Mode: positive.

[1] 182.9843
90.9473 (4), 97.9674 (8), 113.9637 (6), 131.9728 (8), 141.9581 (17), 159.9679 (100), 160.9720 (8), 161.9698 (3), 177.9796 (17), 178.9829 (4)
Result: Likely inorganic or metal-containing ion. (p = 0.80). Retention time: 600 s.

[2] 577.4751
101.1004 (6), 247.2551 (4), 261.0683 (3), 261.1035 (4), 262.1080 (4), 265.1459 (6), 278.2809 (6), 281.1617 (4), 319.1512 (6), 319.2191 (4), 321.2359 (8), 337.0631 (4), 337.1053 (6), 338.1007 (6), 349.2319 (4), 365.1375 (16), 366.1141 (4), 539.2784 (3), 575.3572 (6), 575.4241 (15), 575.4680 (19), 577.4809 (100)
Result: Best ion formula, uncertain: C36H65O5+. This scan alone may not settle the call. Retention time: 567 s.

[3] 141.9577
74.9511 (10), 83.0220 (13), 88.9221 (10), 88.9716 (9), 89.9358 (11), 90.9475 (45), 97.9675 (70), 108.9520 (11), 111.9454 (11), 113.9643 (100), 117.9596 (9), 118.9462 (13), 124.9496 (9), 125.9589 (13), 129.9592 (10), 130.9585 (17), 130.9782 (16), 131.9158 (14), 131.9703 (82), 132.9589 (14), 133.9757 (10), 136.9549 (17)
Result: Likely inorganic or metal-containing ion. This scan alone may not settle the call. (p = 0.78). Retention time: 599 s.

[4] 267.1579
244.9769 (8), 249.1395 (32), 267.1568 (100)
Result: Best ion formula, uncertain: C15H23O4+. This scan alone may not settle the call. Retention time: 562 s.

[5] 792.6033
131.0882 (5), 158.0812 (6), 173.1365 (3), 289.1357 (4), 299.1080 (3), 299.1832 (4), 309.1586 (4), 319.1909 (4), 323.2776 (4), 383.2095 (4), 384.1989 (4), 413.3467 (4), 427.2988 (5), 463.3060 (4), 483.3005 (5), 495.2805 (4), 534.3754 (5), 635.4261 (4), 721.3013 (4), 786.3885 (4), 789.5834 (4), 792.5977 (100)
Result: A weak lead: HexCer 38:2;O3, C44H83NO9, [M+Na]+. This ion alone may not settle the call. (p = 0.61). Retention time: 567 s.
Peaks:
- 158.0812 = C7H12NO3+
- 463.3060 = C25H44NaO6+
- 483.3005 = C26H43O8+
- 534.3754 = C29H53NNaO6+
- 792.5977 = precursor

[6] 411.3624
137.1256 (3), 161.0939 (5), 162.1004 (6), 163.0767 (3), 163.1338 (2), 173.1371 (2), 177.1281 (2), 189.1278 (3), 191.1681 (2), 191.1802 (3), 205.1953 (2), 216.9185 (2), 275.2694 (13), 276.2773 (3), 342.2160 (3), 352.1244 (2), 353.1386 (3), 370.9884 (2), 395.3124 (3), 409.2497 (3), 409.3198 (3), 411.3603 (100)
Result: Best ion formula, uncertain: C29H47O+. This scan alone may not settle the call. Retention time: 578 s.

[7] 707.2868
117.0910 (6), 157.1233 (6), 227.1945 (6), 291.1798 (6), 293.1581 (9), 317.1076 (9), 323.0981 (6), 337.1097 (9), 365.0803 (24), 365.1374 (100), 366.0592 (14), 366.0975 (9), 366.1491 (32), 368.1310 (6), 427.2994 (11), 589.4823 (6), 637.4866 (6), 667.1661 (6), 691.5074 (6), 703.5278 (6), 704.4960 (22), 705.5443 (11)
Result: Candidate ion formulas, none certain: C35H47O15+ 0.16. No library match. Retention time: 562 s.

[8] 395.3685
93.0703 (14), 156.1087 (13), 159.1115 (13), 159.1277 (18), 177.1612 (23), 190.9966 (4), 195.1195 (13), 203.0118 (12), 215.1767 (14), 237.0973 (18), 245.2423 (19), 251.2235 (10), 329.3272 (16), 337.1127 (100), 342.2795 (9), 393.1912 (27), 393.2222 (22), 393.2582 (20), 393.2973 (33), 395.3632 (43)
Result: Best ion formula, uncertain: C29H47+. This scan alone may not settle the call. Some main peaks are unassigned, so the spectrum may be mixed. Retention time: 564 s.

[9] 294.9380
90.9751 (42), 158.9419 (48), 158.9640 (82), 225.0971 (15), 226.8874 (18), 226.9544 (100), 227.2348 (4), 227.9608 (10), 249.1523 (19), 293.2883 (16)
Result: Likely inorganic or metal-containing ion. (p = 0.80). Retention time: 590 s.

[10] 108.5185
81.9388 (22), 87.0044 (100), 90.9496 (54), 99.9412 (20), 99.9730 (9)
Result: Likely inorganic or metal-containing ion. This scan alone may not settle the call. (p = 0.76). Retention time: 599 s.

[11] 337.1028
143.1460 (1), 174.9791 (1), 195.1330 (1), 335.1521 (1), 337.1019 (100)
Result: Best ion formula, uncertain: C18H18NaO5+. This ion alone may not settle the call. Retention time: 581 s.

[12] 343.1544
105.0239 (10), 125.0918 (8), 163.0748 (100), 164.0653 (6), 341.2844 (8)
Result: [M+H]+ of C20H22O5; best candidate, uncertain: Di(propylene glycol) dibenzoate, CC(COCC(C)OC(=O)c1ccccc1)OC(=O)c1ccccc1. This scan alone may not settle the call. (p = 0.67). Retention time: 553 s.
Peaks:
- 163.0748 = C10H11O2+
Candidates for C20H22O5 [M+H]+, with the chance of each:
- 0.67 Di(propylene glycol) dibenzoate, CC(COCC(C)OC(=O)c1ccccc1)OC(=O)c1ccccc1
- 0.06 2-(2-benzoyloxypropoxy)propyl benzoate, CC(COC(=O)c1ccccc1)OCC(C)OC(=O)c1ccccc1
- 0.06 3-(3-benzoyloxypropoxy)propyl benzoate, O=C(OCCCOCCCOC(=O)c1ccccc1)c1ccccc1
- 0.21 none of these

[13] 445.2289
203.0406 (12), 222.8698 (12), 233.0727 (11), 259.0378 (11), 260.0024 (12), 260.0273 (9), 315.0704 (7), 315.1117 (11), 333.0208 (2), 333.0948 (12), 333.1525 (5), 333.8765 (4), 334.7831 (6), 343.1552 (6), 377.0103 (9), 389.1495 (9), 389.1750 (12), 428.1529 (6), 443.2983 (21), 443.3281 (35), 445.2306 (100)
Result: Best ion formula, uncertain: C20H39NaO7P+. This scan alone may not settle the call. Retention time: 573 s.

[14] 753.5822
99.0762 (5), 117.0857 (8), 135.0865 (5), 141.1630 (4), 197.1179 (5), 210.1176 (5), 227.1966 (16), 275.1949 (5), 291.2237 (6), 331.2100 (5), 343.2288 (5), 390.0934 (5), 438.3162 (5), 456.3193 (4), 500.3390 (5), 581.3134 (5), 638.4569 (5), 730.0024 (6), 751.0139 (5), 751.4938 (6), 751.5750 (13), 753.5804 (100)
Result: Best ion formula, uncertain: C44H81O9+. This ion alone may not settle the call. Retention time: 567 s.

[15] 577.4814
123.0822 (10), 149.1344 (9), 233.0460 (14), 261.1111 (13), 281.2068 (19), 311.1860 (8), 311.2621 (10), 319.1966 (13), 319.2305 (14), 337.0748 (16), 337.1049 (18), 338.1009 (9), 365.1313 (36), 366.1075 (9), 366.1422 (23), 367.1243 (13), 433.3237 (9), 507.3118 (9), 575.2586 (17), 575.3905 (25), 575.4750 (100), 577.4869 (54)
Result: Best ion formula, uncertain: C36H65O5+. Some main peaks are unassigned, so the spectrum may be mixed. Retention time: 569 s.

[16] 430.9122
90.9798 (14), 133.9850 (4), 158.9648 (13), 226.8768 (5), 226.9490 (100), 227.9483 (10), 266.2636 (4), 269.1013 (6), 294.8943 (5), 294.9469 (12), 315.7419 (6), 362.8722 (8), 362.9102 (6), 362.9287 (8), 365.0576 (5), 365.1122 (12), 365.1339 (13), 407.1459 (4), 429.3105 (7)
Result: Likely inorganic or metal-containing ion. (p = 0.80). Retention time: 592 s.

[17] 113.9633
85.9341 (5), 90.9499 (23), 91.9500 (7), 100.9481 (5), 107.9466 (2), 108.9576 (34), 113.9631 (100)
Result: Likely inorganic or metal-containing ion. (p = 0.80). Retention time: 600 s.

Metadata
Organism or sample type: Homo sapiens
Mass spectrometer: maXis
Run details: material: skin swab; treatment: decomposition of donor body outdoors; extract: 80% methanol; method: reverse phase C18, positive ESI, maXis II; clinical group: deceased
Project: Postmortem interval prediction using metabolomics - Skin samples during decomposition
